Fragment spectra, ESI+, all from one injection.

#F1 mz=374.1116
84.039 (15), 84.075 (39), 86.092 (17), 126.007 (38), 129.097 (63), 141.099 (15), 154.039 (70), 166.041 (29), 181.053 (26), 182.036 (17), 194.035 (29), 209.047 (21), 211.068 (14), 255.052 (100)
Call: [M+H]+ of C13H19N5O6S; a weak lead is CC(N)C(NC(=O)C(=NOC(C)(C)C(=O)O)c1csc(N)n1)C(=O)O or something close to it. RT 36 s.
Possible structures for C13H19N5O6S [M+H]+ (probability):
- CC(N)C(NC(=O)C(=NOC(C)(C)C(=O)O)c1csc(N)n1)C(=O)O 0.35
- not listed 0.65
Peak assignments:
- m/z 211.068 C4H11N4O6+

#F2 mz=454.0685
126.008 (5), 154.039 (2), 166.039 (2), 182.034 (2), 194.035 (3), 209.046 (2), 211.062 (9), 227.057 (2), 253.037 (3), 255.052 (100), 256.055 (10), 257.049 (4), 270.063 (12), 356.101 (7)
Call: Best ion formula, uncertain: C13H20N5O9S2+. RT 36 s.
Possible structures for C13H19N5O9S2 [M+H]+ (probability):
- SQ 26, CC(NS(=O)(=O)O)C(NC(=O)C(=NOC(C)(C)C(=O)O)c1csc(N)n1)C(=O)O 0.49
- not listed 0.51
Peak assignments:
- m/z 356.101 C13H18N5O5S+ (loss of H2O4S)

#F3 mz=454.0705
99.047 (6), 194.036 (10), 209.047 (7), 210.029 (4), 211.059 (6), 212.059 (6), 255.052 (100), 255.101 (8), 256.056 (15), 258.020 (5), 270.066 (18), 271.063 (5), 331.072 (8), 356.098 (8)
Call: Best ion formula, uncertain: C13H20N5O9S2+. RT 123 s.
Possible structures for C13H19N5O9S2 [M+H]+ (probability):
- SQ 26, CC(NS(=O)(=O)O)C(NC(=O)C(=NOC(C)(C)C(=O)O)c1csc(N)n1)C(=O)O 0.49
- not listed 0.51
Peak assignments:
- m/z 258.020 C5H12N3O5S2+

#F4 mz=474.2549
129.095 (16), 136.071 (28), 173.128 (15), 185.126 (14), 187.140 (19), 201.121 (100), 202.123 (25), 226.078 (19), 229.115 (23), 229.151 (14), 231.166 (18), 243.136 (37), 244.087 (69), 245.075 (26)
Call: Best ion formula, uncertain: C20H36N5O8+. A better scan would help confirm this. RT 182 s.
Peak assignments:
- m/z 136.071 C3H10N3O3+
- m/z 173.128 C8H17N2O2+
- m/z 229.115 C5H17N4O6+
- m/z 243.136 C16H19O2+
- m/z 245.075 C9H13N2O6+

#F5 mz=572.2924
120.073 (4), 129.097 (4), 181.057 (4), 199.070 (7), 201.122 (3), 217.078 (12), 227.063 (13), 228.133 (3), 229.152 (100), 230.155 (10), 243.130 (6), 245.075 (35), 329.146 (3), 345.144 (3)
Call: Ion C25H42N5O10+, likely [M+H]+ of C25H41N5O10; structure open. A better scan would help confirm this. RT 198 s.
Peak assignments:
- m/z 199.070 C8H11N2O4+
- m/z 243.130 C6H19N4O6+
- m/z 245.075 C9H13N2O6+

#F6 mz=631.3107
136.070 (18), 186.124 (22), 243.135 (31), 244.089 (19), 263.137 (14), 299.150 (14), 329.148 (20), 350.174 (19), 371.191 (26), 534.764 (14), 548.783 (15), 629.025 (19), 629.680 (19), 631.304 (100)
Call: Best ion formula, uncertain: C28H44N6NaO9+. This ion alone may not settle the call. RT 198 s.

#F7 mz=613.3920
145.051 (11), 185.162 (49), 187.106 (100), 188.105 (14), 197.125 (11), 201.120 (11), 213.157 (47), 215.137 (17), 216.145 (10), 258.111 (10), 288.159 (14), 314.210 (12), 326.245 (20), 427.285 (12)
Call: Ion C29H53N6O8+, likely [M+H]+ of C29H52N6O8; structure open. Class: Polypeptides. RT 205 s.
Peak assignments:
- m/z 197.125 C5H17N4O4+
- m/z 216.145 C8H18N5O2+
- m/z 258.111 C15H16NO3+
- m/z 288.159 C17H22NO3+
- m/z 314.210 C20H28NO2+

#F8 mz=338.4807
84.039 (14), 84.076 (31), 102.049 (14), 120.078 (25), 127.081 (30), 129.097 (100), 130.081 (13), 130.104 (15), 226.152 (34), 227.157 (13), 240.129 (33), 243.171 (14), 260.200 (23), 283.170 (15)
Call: Unknown. RT 211 s.

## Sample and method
Organism: Homo sapiens
MS platform: maXis
Run details: extract: ethyl acetate and methanol; clinical group: cystic fibrosis; material: sputum; method: Bruker maXis Impact II, C18 reversed-phase LC-MS/MS
Data set: Longitudinal CF Sputum Samples
Repository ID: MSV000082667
